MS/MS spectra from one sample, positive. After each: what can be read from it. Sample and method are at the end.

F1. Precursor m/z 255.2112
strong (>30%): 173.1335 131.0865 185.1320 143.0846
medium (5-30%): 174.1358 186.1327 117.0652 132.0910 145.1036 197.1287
Tentative formulas, best first: C19H27+ (score 0.74, explains 47%). Under C19H27+: main product ions: 185.1320 C14H17+, 173.1335 C13H17+, 143.0846 C11H11+, 131.0865 C10H11+. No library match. Eluted at 330 s.

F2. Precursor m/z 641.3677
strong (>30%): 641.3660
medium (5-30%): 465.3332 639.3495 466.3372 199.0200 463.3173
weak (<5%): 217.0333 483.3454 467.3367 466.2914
C35H54NaO9+; most likely C35H54O9 as [M+Na]+. No structure assigned. This scan alone may not settle the call. Eluted at 332 s.
Annotated peaks: 641.3660 = precursor | 465.3332 = C29H46NaO3+ | 199.0200 = C6H8NaO6+
Chance of each structure for C35H54O9 [M+Na]+: CC1(C)CCC2C(=O)CC3(C)C(=CCC4C5(C)CCC(OC6OC(C(=O)O)C(O)C(O)C6O)C(C)(CO)C5CCC43C)C2C1, p=0.17 | CC1(C)CCC2(O)C(=O)CC3(C)C(=CCC4C5(C)CCC(OC6OC(C(=O)O)C(O)C(O)C6O)C(C)(C)C5CCC43C)C2C1, p=0.11 | not listed, p=0.72

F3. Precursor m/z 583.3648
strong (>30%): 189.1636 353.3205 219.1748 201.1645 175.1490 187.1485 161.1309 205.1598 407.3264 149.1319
No formula scored well. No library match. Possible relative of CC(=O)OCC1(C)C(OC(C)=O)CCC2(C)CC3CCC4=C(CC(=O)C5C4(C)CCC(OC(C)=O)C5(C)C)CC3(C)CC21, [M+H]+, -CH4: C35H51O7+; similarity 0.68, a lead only. Eluted at 334 s.

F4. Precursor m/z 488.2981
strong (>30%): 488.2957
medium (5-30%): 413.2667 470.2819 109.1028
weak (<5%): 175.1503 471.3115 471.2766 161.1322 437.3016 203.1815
Tentative composition C26H43NNaO6+. The call may need more than this one scan. Eluted at 359 s.

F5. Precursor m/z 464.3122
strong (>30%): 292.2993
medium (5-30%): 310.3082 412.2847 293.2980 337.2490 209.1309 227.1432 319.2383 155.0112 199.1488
Probably LPE O-18:2, C23H46NO6P, as [M+H]+. Eluted at 369 s.
Annotated peaks: 412.2847 = C19H43NO6P+ | 337.2490 = C17H38O4P+ | 319.2383 = C17H36O3P+ | 310.3082 = C20H40NO+ | 292.2993 = C20H38N+ | 227.1432 = C16H19O+ | 199.1488 = C15H19+ | 155.0112 = C3H8O5P+

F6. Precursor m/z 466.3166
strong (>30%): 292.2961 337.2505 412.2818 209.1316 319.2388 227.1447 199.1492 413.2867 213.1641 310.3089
[M+H]+ of C26H43NO6, probably glycocholic acid, CC(CCC(=O)NCC(=O)O)C1CCC2C3C(O)CC4CC(O)CCC4(C)C3CC(O)C12C. Likely class: Steroids and steroid derivatives. Eluted at 372 s.
Annotated peaks: 337.2505 = C24H33O+ | 310.3089 = C20H40NO+ | 227.1447 = C16H19O+ | 213.1641 = C16H21+ | 209.1316 = C16H17+ | 199.1492 = C15H19+
Chance of each structure for C26H43NO6 [M+H]+: glycocholic acid, CC(CCC(=O)NCC(=O)O)C1CCC2C3C(O)CC4CC(O)CCC4(C)C3CC(O)C12C, p=0.86 | not listed, p=0.14

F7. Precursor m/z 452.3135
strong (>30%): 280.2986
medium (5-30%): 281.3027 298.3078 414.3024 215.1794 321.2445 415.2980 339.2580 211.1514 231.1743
Probably LPE O-17:1, C22H46NO6P, as [M+H]+. This scan alone may not settle the call. Eluted at 374 s.
Annotated peaks: 321.2445 = C20H33O3+ | 298.3078 = C19H40NO+ | 280.2986 = C19H38N+ | 231.1743 = C16H23O+ | 215.1794 = C16H23+

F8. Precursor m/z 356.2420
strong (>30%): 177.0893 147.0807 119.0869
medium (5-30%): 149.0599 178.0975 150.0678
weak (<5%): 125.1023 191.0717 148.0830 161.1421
[M+NH4]+ of C19H30O5, probably Piperonyl butoxide, CCCCOCCOCCOCc1cc2c(cc1CCC)OCO2. Eluted at 388 s.
Annotated peaks: 191.0717 = C11H11O3+ | 149.0599 = C9H9O2+ | 147.0807 = C10H11O+ | 119.0869 = C9H11+
Chance of each structure for C19H30O5 [M+NH4]+: Piperonyl butoxide, CCCCOCCOCCOCc1cc2c(cc1CCC)OCO2, p=0.89 | not listed, p=0.11

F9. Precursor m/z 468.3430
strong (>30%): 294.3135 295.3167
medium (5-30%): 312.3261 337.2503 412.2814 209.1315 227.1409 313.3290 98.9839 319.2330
Probably LPE O-18:0, C23H50NO6P, as [M+H]+. Eluted at 390 s.
Annotated peaks: 412.2814 = C19H43NO6P+ | 337.2503 = C17H38O4P+ | 312.3261 = C20H42NO+ | 294.3135 = C20H40N+ | 227.1409 = C9H24O4P+ | 98.9839 = H4O4P+

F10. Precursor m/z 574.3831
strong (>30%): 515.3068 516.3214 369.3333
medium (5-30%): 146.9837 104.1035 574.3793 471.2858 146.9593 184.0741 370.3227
C28H58NNaO7P+; most likely C28H58NO7P as [M+Na]+. No structure assigned. Likely class: Glycerophospholipids. Eluted at 396 s.
Annotated peaks: 574.3793 = precursor | 515.3068 = C25H49NaO7P+ | 471.2858 = C23H45NaO6P+ | 369.3333 = C23H45O3+ | 146.9837 = C4H4O4P+

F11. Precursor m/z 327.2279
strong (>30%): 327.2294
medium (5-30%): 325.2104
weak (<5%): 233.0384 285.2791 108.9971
Tentative composition C20H32NaO2+. Another ion of the same compound would help confirm this. Eluted at 405 s.

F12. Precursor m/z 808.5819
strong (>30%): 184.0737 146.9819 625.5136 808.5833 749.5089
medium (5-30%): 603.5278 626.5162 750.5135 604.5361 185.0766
Tentatively the lipid PC 38:5 (C46H82NO8P, [M+H]+). This scan alone may not settle the call. Eluted at 417 s.
Annotated peaks: 808.5833 = precursor | 749.5089 = C43H74O8P+ | 184.0737 = C5H15NO4P+

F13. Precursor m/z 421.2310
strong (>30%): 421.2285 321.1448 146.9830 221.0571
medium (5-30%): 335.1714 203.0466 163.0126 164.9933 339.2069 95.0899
[M+Na]+ of C18H39O7P, probably Tri(butoxyethyl)phosphate, CCCCOCCOP(=O)(OCCOCCCC)OCCOCCCC. Likely class: Organic phosphoric acids and derivatives. Eluted at 431 s.
Annotated peaks: 421.2285 = precursor | 321.1448 = C12H27NaO6P+ | 163.0126 = C3H9NaO4P+
Chance of each structure for C18H39O7P [M+Na]+: Tri(butoxyethyl)phosphate, CCCCOCCOP(=O)(OCCOCCCC)OCCOCCCC, p=0.81 | tris[2-(2-methylpropoxy)ethyl] phosphate, CC(C)COCCOP(=O)(OCCOCC(C)C)OCCOCC(C)C, p=0.05 | not listed, p=0.14

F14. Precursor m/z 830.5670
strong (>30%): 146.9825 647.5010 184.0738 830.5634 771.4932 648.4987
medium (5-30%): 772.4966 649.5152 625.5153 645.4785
C46H82NNaO8P+; most likely C46H82NO8P as [M+Na]+. No structure assigned. Likely class: Glycerophospholipids. Eluted at 456 s.
Annotated peaks: 830.5634 = precursor | 771.4932 = C43H73NaO8P+ | 146.9825 = C2H5NaO4P+

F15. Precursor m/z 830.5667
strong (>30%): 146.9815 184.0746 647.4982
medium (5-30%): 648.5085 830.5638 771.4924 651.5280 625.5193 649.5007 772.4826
Probably PC 38:5, C46H82NO8P, as [M+Na]+. Eluted at 487 s.
Annotated peaks: 830.5638 = precursor | 772.4826 = C42H72NNaO8P+ | 771.4924 = C43H73NaO8P+ | 146.9815 = C2H5NaO4P+

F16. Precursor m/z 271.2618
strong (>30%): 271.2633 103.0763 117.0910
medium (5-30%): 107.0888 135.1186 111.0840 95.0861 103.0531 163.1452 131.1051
Likely Methyl hexadecanoate, CCCCCCCCCCCCCCCC(=O)OC or a close isomer (C17H34O2, [M+H]+). Eluted at 500 s.

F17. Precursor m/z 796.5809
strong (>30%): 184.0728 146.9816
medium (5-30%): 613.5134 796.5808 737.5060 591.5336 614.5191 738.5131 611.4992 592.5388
C45H83NO8P+; most likely C45H82NO8P as [M+H]+. No structure assigned. This scan alone may not settle the call. Eluted at 508 s.
Annotated peaks: 796.5808 = precursor | 738.5131 = C41H73NO8P+ | 737.5060 = C42H74O8P+ | 591.5336 = C38H71O4+ | 184.0728 = C5H15NO4P+

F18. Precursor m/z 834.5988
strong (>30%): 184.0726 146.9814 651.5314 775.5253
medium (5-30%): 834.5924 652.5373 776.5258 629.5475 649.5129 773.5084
C48H85NO8P+; most likely C48H84NO8P as [M+H]+. No structure assigned. Likely class: Glycerophospholipids. This scan alone may not settle the call. Eluted at 509 s.
Annotated peaks: 834.5924 = precursor | 775.5253 = C45H76O8P+ | 652.5373 = C39H75NO4P+ | 649.5129 = C36H74O7P+ | 184.0726 = C5H15NO4P+

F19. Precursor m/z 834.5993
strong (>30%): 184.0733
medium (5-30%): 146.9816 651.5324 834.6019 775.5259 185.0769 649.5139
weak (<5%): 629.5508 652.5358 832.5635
C48H85NO8P+; most likely C48H84NO8P as [M+H]+. No structure assigned. Likely class: Glycerophospholipids. This scan alone may not settle the call. Eluted at 517 s.
Annotated peaks: 834.6019 = precursor | 775.5259 = C45H76O8P+ | 629.5508 = C41H73O4+ | 184.0733 = C5H15NO4P+

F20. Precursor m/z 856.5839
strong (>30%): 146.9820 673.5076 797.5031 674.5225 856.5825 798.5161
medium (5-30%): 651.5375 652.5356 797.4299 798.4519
Tentatively the lipid PC 40:6 (C48H84NO8P, [M+Na]+). Eluted at 518 s.
Annotated peaks: 856.5825 = precursor | 797.5031 = C45H75NaO8P+ | 146.9820 = C2H5NaO4P+

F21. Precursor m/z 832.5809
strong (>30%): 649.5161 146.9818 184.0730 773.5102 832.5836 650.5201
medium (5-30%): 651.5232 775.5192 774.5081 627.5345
Tentative composition C46H84NNaO8P+. Likely class: Glycerophospholipids. Eluted at 530 s.
Annotated peaks: 832.5836 = precursor | 775.5192 = C43H77NaO8P+ | 774.5081 = C42H74NNaO8P+ | 773.5102 = C43H75NaO8P+ | 146.9818 = C2H5NaO4P+

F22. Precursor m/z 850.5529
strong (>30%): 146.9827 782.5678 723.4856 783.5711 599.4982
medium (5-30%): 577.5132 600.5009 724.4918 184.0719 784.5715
Tentative composition C45H82NNaO10P+. Another ion of the same compound would help confirm this. Eluted at 536 s.
Annotated peaks: 146.9827 = C2H5NaO4P+

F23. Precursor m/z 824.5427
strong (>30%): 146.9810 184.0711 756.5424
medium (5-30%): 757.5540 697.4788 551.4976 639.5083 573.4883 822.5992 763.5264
Tentative composition C45H79NO10P+. Eluted at 539 s.
Annotated peaks: 763.5264 = C44H76O8P+ | 697.4788 = C39H70O8P+ | 573.4883 = C37H65O4+

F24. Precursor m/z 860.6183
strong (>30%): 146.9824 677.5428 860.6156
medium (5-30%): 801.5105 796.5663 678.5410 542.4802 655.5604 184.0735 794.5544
Tentative composition C50H87NO8P+. This scan alone may not settle the call. Eluted at 543 s.
Annotated peaks: 860.6156 = precursor | 794.5544 = C48H77NO6P+ | 184.0735 = C5H15NO4P+

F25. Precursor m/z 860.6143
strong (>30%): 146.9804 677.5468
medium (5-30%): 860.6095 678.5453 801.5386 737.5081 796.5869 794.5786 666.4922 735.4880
Tentative composition C50H87NO8P+. This scan alone may not settle the call. Eluted at 551 s.
Annotated peaks: 860.6095 = precursor | 801.5386 = C47H78O8P+ | 796.5869 = C45H83NO8P+ | 794.5786 = C49H81NO5P+ | 737.5081 = C42H74O8P+

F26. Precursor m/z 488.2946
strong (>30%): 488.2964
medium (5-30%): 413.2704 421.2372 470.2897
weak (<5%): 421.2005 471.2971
C26H43NNaO6+; most likely C26H43NO6 as [M+Na]+. No structure assigned. Likely class: Steroids and steroid derivatives. Eluted at 552 s.
Annotated peaks: 488.2964 = precursor | 470.2897 = C26H41NNaO5+ | 413.2704 = C26H37O4+
Chance of each structure for C26H43NO6 [M+Na]+: CC(CCC(=O)NCC(=O)O)C1CCC2C3(O)CCC4CC(O)CCC4(C)C3CC(O)C12C, p=0.11 | CC(CCC(=O)NCC(=O)O)C1CCC2C3CC(O)C4CC(O)CCC4(C)C3CC(O)C12C, p=0.06 | CC(CCC(=O)NCC(=O)O)C1CCC2C3CC(O)C4(O)CC(O)CCC4(C)C3CCC12C, p=0.03 | not listed, p=0.80

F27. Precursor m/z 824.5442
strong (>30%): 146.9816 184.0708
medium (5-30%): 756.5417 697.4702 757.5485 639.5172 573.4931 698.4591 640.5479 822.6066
Tentative composition C45H79NO10P+. Eluted at 556 s.

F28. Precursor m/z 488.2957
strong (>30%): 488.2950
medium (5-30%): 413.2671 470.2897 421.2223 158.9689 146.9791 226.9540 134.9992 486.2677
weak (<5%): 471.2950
Tentative composition C26H43NNaO6+. This scan alone may not settle the call. Eluted at 560 s.
Annotated peaks: 488.2950 = precursor | 470.2897 = C26H41NNaO5+ | 413.2671 = C24H38NaO4+

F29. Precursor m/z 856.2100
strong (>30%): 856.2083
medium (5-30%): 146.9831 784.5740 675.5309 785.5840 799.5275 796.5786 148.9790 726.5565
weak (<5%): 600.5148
Tentative composition C42H40NaO18+. What was isolated is the M+1 isotope of that ion. Eluted at 561 s.

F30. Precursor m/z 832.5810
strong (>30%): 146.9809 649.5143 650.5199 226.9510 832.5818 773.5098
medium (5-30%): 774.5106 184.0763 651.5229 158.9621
Tentative composition C46H84NNaO8P+. Eluted at 567 s.
Annotated peaks: 832.5818 = precursor | 774.5106 = C42H74NNaO8P+ | 773.5098 = C43H75NaO8P+ | 184.0763 = C12H10NO+ | 146.9809 = C2H5NaO4P+

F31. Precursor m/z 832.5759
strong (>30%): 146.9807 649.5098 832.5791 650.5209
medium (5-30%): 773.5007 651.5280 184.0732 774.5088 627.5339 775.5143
Tentative composition C48H83NO8P+. Likely class: Glycerophospholipids. This scan alone may not settle the call. Eluted at 569 s.
Annotated peaks: 832.5791 = precursor | 774.5088 = C44H73NO8P+ | 627.5339 = C41H71O4+ | 184.0732 = C5H15NO4P+

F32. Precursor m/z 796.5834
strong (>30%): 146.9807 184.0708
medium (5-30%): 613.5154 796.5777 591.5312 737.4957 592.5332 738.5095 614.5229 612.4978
Tentative composition C45H83NO8P+. This scan alone may not settle the call. Eluted at 574 s.

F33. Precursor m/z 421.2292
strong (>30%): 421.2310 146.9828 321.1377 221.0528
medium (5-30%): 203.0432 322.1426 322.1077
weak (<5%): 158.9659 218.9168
Composition C18H39NaO7P+; not identified further. Eluted at 595 s.

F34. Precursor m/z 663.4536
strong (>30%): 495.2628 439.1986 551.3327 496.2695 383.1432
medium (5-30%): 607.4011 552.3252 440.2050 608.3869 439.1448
[M+H]+ of C42H63O4P, probably Tris(2,4-di-tert-butylphenyl)phosphate, CC(C)(C)c1ccc(OP(=O)(Oc2ccc(C(C)(C)C)cc2C(C)(C)C)Oc2ccc(C(C)(C)C)cc2C(C)(C)C)c(C(C)(C)C)c1. Likely class: Organic phosphoric acids and derivatives. Eluted at 595 s.
Annotated peaks: 551.3327 = C34H48O4P+ | 495.2628 = C30H40O4P+ | 383.1432 = C22H24O4P+
Chance of each structure for C42H63O4P [M+H]+: Tris(2,4-di-tert-butylphenyl)phosphate, CC(C)(C)c1ccc(OP(=O)(Oc2ccc(C(C)(C)C)cc2C(C)(C)C)Oc2ccc(C(C)(C)C)cc2C(C)(C)C)c(C(C)(C)C)c1, p=0.81 | not listed, p=0.19

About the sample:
Source given for the study: animalia
MS platform: maXis
Preparation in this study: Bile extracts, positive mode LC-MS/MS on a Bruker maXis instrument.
Material: bile
Method: positive mode LC-MS/MS, maXis
Project: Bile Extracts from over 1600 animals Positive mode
